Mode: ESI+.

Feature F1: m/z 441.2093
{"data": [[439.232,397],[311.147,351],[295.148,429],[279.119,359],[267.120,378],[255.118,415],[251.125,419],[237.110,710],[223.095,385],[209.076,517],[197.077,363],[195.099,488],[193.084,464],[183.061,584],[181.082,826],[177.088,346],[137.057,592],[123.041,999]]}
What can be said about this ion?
C20H34NaO9+; most likely C20H34O9 as [M+Na]+. No structure assigned. A better scan would help confirm this. Observed at 425 s.
Annotated peaks: 137.057 C6H10NaO2+; 177.088 C9H14NaO2+; 181.082 C8H14NaO3+; 183.061 C7H12NaO4+; 193.084 C9H14NaO3+; 197.077 C8H14NaO4+; 223.095 C12H15O4+; 237.110 C13H17O4+; 251.125 C12H20NaO4+; 267.120 C12H20NaO5+; 279.119 C13H20NaO5+; 311.147 C16H23O6+

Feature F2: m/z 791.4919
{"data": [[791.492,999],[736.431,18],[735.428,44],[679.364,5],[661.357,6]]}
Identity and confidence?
Best ion formula, uncertain: C42H72NaO12+. A better scan would help confirm this. Observed at 426 s.
Annotated peaks: 679.364 C34H56NaO12+; 735.428 C38H64NaO12+ loss of C4H8; 791.492 C42H72NaO12+ (precursor)

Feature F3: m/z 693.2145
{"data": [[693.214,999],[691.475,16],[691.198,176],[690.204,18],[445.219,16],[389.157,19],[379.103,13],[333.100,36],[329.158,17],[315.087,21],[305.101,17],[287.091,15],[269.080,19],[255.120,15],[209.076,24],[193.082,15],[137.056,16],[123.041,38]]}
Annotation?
Best ion formula, uncertain: C34H38NaO14+. Observed at 427 s.

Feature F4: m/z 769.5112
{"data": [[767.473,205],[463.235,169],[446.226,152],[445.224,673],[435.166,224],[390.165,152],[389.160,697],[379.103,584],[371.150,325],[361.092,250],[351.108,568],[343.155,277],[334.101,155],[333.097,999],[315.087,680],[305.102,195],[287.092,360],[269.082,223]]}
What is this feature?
Best ion formula, uncertain: C42H73O12+. Another ion of the same compound would help confirm this. Observed at 428 s.

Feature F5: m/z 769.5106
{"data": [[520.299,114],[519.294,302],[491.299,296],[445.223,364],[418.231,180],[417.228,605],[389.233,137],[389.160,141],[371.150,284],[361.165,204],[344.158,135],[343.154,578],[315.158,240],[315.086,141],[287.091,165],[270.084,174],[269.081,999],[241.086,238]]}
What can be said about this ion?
Best ion formula, uncertain: C42H73O12+. Another ion of the same compound would help confirm this. Observed at 429 s.

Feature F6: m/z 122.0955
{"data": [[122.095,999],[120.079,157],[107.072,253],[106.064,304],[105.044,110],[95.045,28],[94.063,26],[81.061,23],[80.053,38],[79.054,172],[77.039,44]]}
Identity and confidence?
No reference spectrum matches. Formula: undetermined. By mass alone: 106.064 C7H8N+, 79.054 C6H7+. Observed at 430 s.

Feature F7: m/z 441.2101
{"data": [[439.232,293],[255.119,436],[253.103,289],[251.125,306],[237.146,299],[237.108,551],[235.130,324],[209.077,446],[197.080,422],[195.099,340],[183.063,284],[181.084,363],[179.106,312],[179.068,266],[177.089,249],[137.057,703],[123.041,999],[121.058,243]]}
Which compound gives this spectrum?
C20H34NaO9+; most likely C20H34O9 as [M+Na]+. No structure assigned. A better scan would help confirm this. Observed at 431 s.
Annotated peaks: 137.057 C6H10NaO2+; 179.068 C8H12NaO3+; 179.106 C11H15O2+; 183.063 C7H12NaO4+; 197.080 C10H13O4+; 209.077 C9H14NaO4+; 235.130 C12H20NaO3+; 237.108 C11H18NaO4+; 237.146 C12H22NaO3+; 251.125 C12H20NaO4+; 253.103 C11H18NaO5+; 255.119 C11H20NaO5+

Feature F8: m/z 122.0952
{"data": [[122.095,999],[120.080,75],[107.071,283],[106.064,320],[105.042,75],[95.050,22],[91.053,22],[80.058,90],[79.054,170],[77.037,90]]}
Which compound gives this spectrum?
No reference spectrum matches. Formula: undetermined. Mass differences fit C2H7N to 77.037. By mass alone: 120.080 C8H10N+, 91.053 C7H7+, 79.054 C6H7+. Observed at 432 s.

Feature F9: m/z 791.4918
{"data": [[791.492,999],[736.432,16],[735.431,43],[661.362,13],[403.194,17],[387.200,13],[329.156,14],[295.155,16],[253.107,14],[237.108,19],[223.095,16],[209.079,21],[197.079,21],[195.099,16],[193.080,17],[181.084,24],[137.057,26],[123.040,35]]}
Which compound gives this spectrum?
Best ion formula, uncertain: C42H72NaO12+. A better scan would help confirm this. Observed at 433 s.
Annotated peaks: 137.057 C6H10NaO2+; 195.099 C9H16NaO3+; 223.095 C12H15O4+; 237.108 C11H18NaO4+; 329.156 C14H26NaO7+; 387.200 C19H31O8+; 403.194 C19H31O9+; 791.492 C42H72NaO12+ (precursor)

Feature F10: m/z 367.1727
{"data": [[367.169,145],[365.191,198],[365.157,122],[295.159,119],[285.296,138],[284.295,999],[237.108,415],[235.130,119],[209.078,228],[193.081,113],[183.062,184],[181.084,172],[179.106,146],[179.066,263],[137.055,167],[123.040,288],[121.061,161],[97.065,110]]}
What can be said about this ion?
Best ion formula, uncertain: C17H28NaO7+. This spectrum alone may not be enough to confirm it. Observed at 434 s.

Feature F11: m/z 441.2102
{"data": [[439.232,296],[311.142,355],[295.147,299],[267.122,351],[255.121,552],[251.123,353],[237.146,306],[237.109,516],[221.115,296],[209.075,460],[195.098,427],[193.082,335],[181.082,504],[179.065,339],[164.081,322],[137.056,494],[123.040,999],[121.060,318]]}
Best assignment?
C20H34NaO9+; most likely C20H34O9 as [M+Na]+. No structure assigned. A better scan would help confirm this. Observed at 434 s.
Annotated peaks: 137.056 C6H10NaO2+; 181.082 C8H14NaO3+; 195.098 C9H16NaO3+; 221.115 C11H18NaO3+; 237.109 C11H18NaO4+; 237.146 C12H22NaO3+; 255.121 C13H19O5+; 267.122 C14H19O5+

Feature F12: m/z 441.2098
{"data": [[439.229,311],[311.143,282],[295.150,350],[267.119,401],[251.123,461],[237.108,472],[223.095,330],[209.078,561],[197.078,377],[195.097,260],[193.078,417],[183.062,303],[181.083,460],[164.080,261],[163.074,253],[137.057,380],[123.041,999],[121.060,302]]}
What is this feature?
C20H34NaO9+; most likely C20H34O9 as [M+Na]+. No structure assigned. A better scan would help confirm this. Observed at 436 s.
Annotated peaks: 137.057 C6H10NaO2+; 163.074 C10H11O2+; 181.083 C8H14NaO3+; 183.062 C7H12NaO4+; 197.078 C8H14NaO4+; 209.078 C9H14NaO4+; 223.095 C12H15O4+; 237.108 C11H18NaO4+; 267.119 C12H20NaO5+; 295.150 C14H24NaO5+

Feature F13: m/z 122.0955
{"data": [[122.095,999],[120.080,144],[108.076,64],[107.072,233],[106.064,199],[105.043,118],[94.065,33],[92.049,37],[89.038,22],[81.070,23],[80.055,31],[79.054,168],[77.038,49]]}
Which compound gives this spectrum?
C8H12N+; most likely C8H11N as [M+H]+. No structure assigned. Observed at 438 s.
Annotated peaks: 77.038 C6H5+ loss of C2H7N; 79.054 C6H7+ loss of C2H5N; 81.070 C6H9+ loss of C2H3N; 92.049 C6H6N+ loss of C2H6; 94.065 C6H8N+ loss of C2H4; 106.064 C7H8N+ loss of CH4; 107.072 C7H9N+•; 122.095 C8H12N+ (precursor)
Ranked candidates for C8H11N [M+H]+: 2,4,6-Trimethylpyridine, Cc1cc(C)nc(C)c1: 0.21; 3,5-Xylidine, Cc1cc(C)cc(N)c1: 0.04; 2,3-Xylidine, Cc1cccc(N)c1C: 0.03; 2,4-Dimethylaniline, Cc1ccc(N)c(C)c1: 0.03; something else: 0.69

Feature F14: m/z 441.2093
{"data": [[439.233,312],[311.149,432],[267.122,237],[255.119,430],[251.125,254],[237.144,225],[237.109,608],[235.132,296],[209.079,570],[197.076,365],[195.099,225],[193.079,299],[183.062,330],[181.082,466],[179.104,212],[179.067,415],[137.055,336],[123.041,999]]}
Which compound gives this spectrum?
C20H34NaO9+; most likely C20H34O9 as [M+Na]+. No structure assigned. A better scan would help confirm this. Observed at 440 s.
Annotated peaks: 179.067 C8H12NaO3+; 179.104 C9H16NaO2+; 181.082 C8H14NaO3+; 183.062 C7H12NaO4+; 195.099 C9H16NaO3+; 235.132 C14H19O3+; 237.109 C11H18NaO4+; 237.144 C12H22NaO3+; 251.125 C12H20NaO4+; 255.119 C11H20NaO5+; 267.122 C14H19O5+; 311.149 C16H23O6+

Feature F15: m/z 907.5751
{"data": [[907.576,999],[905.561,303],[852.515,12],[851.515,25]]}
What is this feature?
Best ion formula, uncertain: C48H84NaO14+. A better scan would help confirm this. Observed at 441 s.

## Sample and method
Organism: Lophiostoma corticola
Instrument: impact HD
Preparation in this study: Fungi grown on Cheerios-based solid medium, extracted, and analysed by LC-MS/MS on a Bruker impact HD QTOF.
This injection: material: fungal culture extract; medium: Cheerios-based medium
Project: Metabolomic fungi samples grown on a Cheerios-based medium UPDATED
Tags: Metabolomic, fungi, Microbes, Cheerios
